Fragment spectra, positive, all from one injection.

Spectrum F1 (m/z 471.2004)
(127.0374 16) (161.0598 16) [C10H9O2+] (207.1364 14) (223.1357 19) (225.1494 43) [C13H21O3+] (229.0851 100) [C14H13O3+] (243.1023 24) [C15H15O3+] (245.1174 26) [C15H17O3+] (425.2003 25) (471.1953 31) [precursor]
Annotation: Tentative composition C26H31O8+. Estimated probability 0.74. Retention 2.6 min.
Candidates for C26H30O8 [M+H]+, with the chance of each: Limonin, CC1(C)OC2CC(=O)OCC23C1CC(=O)C1(C)C3CCC2(C)C(c3ccoc3)OC(=O)C3OC321, p=0.26 | none of these, p=0.74

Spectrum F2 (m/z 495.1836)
(127.0405 8) (145.0506 10) (163.0387 23) [C9H7O3+] (177.0553 19) [C10H9O3+] (251.0679 23) (265.0858 57) [C17H13O3+] (266.0920 9) (267.0995 21) [C15H16NaO3+] (289.0568 30) (495.1844 100) [precursor]
Annotation: Ion C22H32NaO11+, likely [M+Na]+ of C22H32O11; structure open. A better scan would help confirm this. Estimated probability 0.89. Retention 2.1 min.

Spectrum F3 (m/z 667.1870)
(85.0283 19) [C4H5O2+] (105.0179 14) [C3H5O4+] (127.0409 18) (145.0512 8) (153.0178 37) [C7H5O4+] (189.0400 7) [C7H9O6+] (231.0502 8) [C9H11O7+] (249.1137 18) (273.0763 100) [C15H13O5+] (274.0811 21)
Annotation: Ion C30H35O17+, likely [M+H]+ of C30H34O17; structure open. A better scan would help confirm this. Estimated probability 0.76. Retention 2.5 min.
Candidates for C30H34O17 [M+H]+, with the chance of each: 6''-O-Malonylnaringin, CC1OC(OC2C(Oc3cc(O)c4c(c3)OC(c3ccc(O)cc3)CC4=O)OC(COC(=O)CC(=O)O)C(O)C2O)C(O)C(O)C1O, p=0.34 | none of these, p=0.66

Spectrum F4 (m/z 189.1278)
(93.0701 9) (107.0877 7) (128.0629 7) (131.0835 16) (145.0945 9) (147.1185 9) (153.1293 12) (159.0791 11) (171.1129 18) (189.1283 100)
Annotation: Composition C13H17O+; not identified further. A better scan would help confirm this. Retention 2.2 min.

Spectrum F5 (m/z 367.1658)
(137.0597 12) [C8H9O2+] (145.0257 9) (175.0388 11) [C10H7O3+ (loss of C11H16N2O)] (177.0545 26) [C10H9O3+ (loss of C11H14N2O)] (184.0767 8) (186.0535 15) (207.0652 14) [C11H11O4+ (loss of C10H12N2)] (322.1078 44) [C19H16NO4+ (loss of C2H7N)] (323.1129 10) (367.1671 100) [precursor]
Annotation: Ion C21H23N2O4+, likely [M+H]+ of C21H22N2O4; structure open. A better scan would help confirm this. Estimated probability 0.76. Retention 1.9 min.
Candidates for C21H22N2O4 [M+H]+, with the chance of each: COc1cc(C=CC(=O)NCCc2c[nH]c3ccccc23)cc(OC)c1O, p=0.07 | COc1ccc2[nH]cc(CCNC(=O)C=Cc3ccc(O)c(OC)c3)c2c1, p=0.03 | none of these, p=0.90

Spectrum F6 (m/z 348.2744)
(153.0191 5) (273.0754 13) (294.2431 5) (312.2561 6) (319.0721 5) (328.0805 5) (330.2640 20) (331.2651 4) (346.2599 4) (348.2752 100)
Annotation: Tentative composition C18H38NO5+. Retention 2.5 min.

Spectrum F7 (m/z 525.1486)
(230.0805 10) [C13H12NO3+] (265.0807 4) [C12H13N2O5+] (274.0692 100) [C12H13NNaO5+] (275.0718 19) (276.0729 3) (281.0782 4) [C15H14NaO4+]
Annotation: Likely n-carboxyacetyl-d-phenylalanine, O=C(O)CC(=O)NC(Cc1ccccc1)C(=O)O (C12H13NO5, [2M+Na]+). Another ion of the same compound would help confirm this. Estimated probability 0.70. Retention 1.9 min.

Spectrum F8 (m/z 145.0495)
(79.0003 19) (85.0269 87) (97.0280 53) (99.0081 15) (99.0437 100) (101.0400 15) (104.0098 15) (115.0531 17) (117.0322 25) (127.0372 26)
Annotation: Composition C6H9O4+; not identified further. Possibly formed in the source. Retention 2.5 min.

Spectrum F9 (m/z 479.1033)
(81.0339 19) [C5H5O+] (109.0281 41) [C6H5O2+] (127.0386 100) [C6H7O3+] (163.0391 15) [C9H7O3+] (213.0415 23) (229.0861 68) [C14H13O3+] (230.0895 13) (231.0498 34) [C9H11O7+] (251.0696 25) [C16H11O3+] (461.0955 20)
Annotation: Tentative composition C18H23O15+. Another ion of the same compound would help confirm this. Estimated probability 0.73. Retention 2.4 min.

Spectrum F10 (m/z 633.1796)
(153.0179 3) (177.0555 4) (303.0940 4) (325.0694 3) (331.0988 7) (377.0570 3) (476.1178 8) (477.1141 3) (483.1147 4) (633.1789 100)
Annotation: No confident match or formula. Retention 2.7 min.

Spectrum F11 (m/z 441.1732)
(185.1135 4) (229.0851 3) [C14H13O3+] (287.0402 4) [C11H11O9+ (loss of C8H19NaO)] (289.0554 10) [C11H13O9+ (loss of C8H17NaO)] (355.1703 7) (379.1716 4) [C18H28NaO7+ (loss of CH2O3)] (397.1838 18) [C18H30NaO8+ (loss of CO2)] (398.1814 4) (423.1644 4) (441.1740 100) [precursor]
Annotation: Tentative composition C19H30NaO10+. Estimated probability 0.81. Retention 2.6 min.

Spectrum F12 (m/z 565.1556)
(137.0611 12) (145.0285 19) [C9H5O2+] (177.0549 100) [C10H9O3+] (178.0600 14) (207.0675 28) (209.0807 33) [C11H13O4+] (283.0578 11) (313.0728 15) (433.1131 10) [C21H21O10+ (loss of C5H8O4)] (565.1559 26) [precursor]
Annotation: Ion C26H29O14+, likely [M+H]+ of C26H28O14; structure open. A better scan would help confirm this. Estimated probability 0.92. Retention 2.3 min.

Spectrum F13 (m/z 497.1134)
(85.0281 61) [C4H5O2+] (87.0074 24) [C3H3O3+] (105.0184 52) [C3H5O4+] (109.0282 27) [C6H5O2+] (127.0393 100) [C6H7O3+] (145.0495 56) [C6H9O4+] (189.0392 25) [C7H9O6+] (213.0392 24) [C9H9O6+] (231.0503 45) [C9H11O7+] (273.0602 77) [C11H13O8+]
Annotation: Tentative composition C18H25O16+. Estimated probability 0.77. Retention 2.4 min.

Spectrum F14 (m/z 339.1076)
(81.0309 6) (109.0270 10) (145.0287 38) [C9H5O2+ (loss of C7H14O6)] (177.0551 100) [C10H9O3+ (loss of C6H10O5)] (178.0550 15) (195.0666 7) (229.0819 6) (321.0943 31) (322.1023 6) (339.1114 27)
Annotation: Ion C16H19O8+, likely [M+H]+ of C16H18O8; structure open. A better scan would help confirm this. Estimated probability 0.73. Retention 2.5 min.

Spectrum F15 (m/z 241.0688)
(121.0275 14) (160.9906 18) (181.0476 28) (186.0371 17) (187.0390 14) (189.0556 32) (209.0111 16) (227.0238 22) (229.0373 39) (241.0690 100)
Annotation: Probably not a sample metabolite as such: calcium adduct ion, CaC9H17N2OS+. Estimated probability 0.53. Retention 2.4 min.

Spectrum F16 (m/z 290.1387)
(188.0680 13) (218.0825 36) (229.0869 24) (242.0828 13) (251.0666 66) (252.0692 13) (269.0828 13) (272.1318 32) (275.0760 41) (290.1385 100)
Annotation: Tentative composition C16H20NO4+. Retention 2.1 min.

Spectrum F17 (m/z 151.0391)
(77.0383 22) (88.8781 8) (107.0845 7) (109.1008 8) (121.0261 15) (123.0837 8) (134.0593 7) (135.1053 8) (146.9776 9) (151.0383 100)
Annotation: Ion C8H7O3+, likely [M+H]+ of C8H6O3; structure open. Retention 2.3 min.

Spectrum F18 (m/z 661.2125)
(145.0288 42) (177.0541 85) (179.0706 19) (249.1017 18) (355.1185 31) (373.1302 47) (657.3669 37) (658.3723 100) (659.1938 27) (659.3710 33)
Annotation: Composition C32H37O15+; not identified further. A better scan would help confirm this. Retention 2.6 min.

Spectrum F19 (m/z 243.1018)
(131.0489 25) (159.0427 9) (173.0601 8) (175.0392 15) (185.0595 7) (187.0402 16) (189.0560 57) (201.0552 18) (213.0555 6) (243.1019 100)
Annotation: Composition C15H15O3+; not identified further. A better scan would help confirm this. Retention 2.1 min.

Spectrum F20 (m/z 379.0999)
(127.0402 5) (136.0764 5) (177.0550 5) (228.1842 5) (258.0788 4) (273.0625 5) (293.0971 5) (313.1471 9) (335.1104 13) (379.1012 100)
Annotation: Tentative composition C16H20NaO9+. Retention 2.1 min.

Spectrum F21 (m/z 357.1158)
(137.0563 5) [C6H10NaO2+] (145.0261 5) [C7H6NaO2+] (175.0737 5) [C9H12NaO2+ (loss of C5H10O7)] (177.0547 28) [C10H9O3+ (loss of C4H13NaO6)] (178.0576 5) (189.0740 4) [C6H14NaO5+ (loss of C8H8O4)] (201.0553 5) [C12H9O3+ (loss of C2H13NaO6)] (237.0874 5) (289.0504 5) (357.1167 100) [precursor]
Annotation: Tentative composition C14H22NaO9+. A better scan would help confirm this. Estimated probability 0.81. Retention 1.9 min.

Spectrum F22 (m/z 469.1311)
(163.0378 2) (229.0863 18) [C14H13O3+] (243.1012 8) [C15H15O3+] (244.1026 2) (245.1169 3) [C15H17O3+] (287.0753 2) [C12H15O8+ (loss of C7H11NaO4)] (317.0845 10) [C11H18NaO9+ (loss of C8H8O3)] (318.0907 2) (467.1531 17) (469.1309 100) [precursor]
Annotation: Ion C19H26NaO12+, likely [M+Na]+ of C19H26O12; structure open. Estimated probability 0.76. Retention 1.9 min.

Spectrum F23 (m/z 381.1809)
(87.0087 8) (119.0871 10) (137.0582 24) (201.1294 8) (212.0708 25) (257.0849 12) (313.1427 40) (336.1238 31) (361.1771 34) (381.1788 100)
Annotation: Tentative composition C22H25N2O4+. Retention 2.2 min.

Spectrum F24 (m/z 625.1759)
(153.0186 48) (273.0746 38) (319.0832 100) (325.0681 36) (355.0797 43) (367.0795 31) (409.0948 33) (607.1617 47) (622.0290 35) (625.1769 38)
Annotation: Composition C28H33O16+; not identified further. A better scan would help confirm this. Retention 1.9 min.

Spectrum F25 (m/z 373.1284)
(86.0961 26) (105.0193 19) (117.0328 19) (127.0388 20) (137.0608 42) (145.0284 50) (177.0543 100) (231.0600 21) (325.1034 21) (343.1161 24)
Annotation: Precursor loses CH2O to 343.1161. Low-mass fragments fit 127.0388 C6H7O3+, 86.0961 C5H12N+. Retention 2.0 min.

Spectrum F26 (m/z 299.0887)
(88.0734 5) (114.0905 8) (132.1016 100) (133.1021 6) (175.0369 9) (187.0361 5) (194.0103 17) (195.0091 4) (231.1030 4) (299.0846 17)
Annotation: Tentative composition C15H16NaO5+. A better scan would help confirm this. Some main peaks are unassigned, so the spectrum may be mixed. Retention 2.3 min.

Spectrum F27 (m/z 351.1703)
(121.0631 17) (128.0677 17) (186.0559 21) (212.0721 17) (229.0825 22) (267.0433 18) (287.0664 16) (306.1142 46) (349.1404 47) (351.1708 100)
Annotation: Tentative composition C21H23N2O3+. Retention 2.2 min.

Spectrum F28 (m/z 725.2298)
(271.0608 100) [C15H11O5+] (272.0645 17) (273.0680 2) (579.1721 24) [C27H31O14+ (loss of C6H10O4)] (580.1761 8) (725.2310 12) [precursor]
Annotation: [M+H]+ of C33H40O18; probably Ligustroflavone, CC1OC(OCC2OC(Oc3cc(O)c4c(=O)cc(-c5ccc(O)cc5)oc4c3)C(OC3OC(C)C(O)C(O)C3O)C(O)C2O)C(O)C(O)C1O or a near isomer. Likely class: Flavonoids. Estimated probability 0.84. Retention 2.6 min.
Candidates for C33H40O18 [M+H]+, with the chance of each: Ligustroflavone, CC1OC(OCC2OC(Oc3cc(O)c4c(=O)cc(-c5ccc(O)cc5)oc4c3)C(OC3OC(C)C(O)C(O)C3O)C(O)C2O)C(O)C(O)C1O, p=0.19 | none of these, p=0.81

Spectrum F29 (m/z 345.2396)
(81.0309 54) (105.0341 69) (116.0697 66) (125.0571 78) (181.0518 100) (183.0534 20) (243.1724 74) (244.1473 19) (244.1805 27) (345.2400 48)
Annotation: Tentative composition C20H34NaO3+. Some main peaks are unassigned, so the spectrum may be mixed. Retention 2.3 min.

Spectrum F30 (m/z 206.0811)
(91.0552 6) (118.0644 10) [C8H8N+ (loss of C3H4O3)] (119.0483 14) [C8H7O+ (loss of C3H5NO2)] (120.0806 100) [C8H10N+ (loss of C3H2O3)] (121.0783 6) (146.0612 16) (147.0447 20) [C9H7O2+ (loss of C2H5NO)] (175.0396 41) [C10H7O3+ (loss of CH5N)] (188.0721 35) (206.0813 41) [precursor]
Annotation: Composition C11H12NO3+; not identified further. A better scan would help confirm this. Estimated probability 0.97. Retention 1.9 min.

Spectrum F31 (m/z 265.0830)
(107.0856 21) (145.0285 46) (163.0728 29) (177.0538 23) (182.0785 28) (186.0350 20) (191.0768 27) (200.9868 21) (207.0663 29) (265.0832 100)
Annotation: Tentative composition C15H14NaO3+. Another ion of the same compound would help confirm this. Some main peaks are unassigned, so the spectrum may be mixed. Retention 2.2 min.

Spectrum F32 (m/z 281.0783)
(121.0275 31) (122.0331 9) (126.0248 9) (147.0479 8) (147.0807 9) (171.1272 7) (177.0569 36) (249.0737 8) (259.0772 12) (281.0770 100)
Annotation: Tentative composition C15H14NaO4+. A better scan would help confirm this. Retention 2.1 min.

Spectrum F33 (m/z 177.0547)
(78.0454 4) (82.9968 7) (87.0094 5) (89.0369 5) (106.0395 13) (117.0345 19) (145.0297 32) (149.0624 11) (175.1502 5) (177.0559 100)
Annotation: Ion C10H9O3+, likely [M+H]+ of C10H8O3; structure open. Retention 2.2 min.

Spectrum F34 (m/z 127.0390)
(81.0333 29) [C5H5O+ (loss of CH2O2)] (82.0383 7) (84.9587 7) (97.0268 11) (99.0440 9) [C5H7O2+ (loss of CO)] (109.0277 60) [C6H5O2+ (loss of H2O)] (109.0675 5) (110.0304 4) (125.0164 5) (127.0382 100) [precursor]
Annotation: Composition C6H7O3+; not identified further. A better scan would help confirm this. Estimated probability 0.98. Retention 2.4 min.

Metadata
Source: Citrus sinensis
Instrument: maXis 4G
Preparation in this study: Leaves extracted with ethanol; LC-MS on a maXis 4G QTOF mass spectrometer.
Material: leaf
Extract: ethanol
Method: maXis 4G LC-MS
Data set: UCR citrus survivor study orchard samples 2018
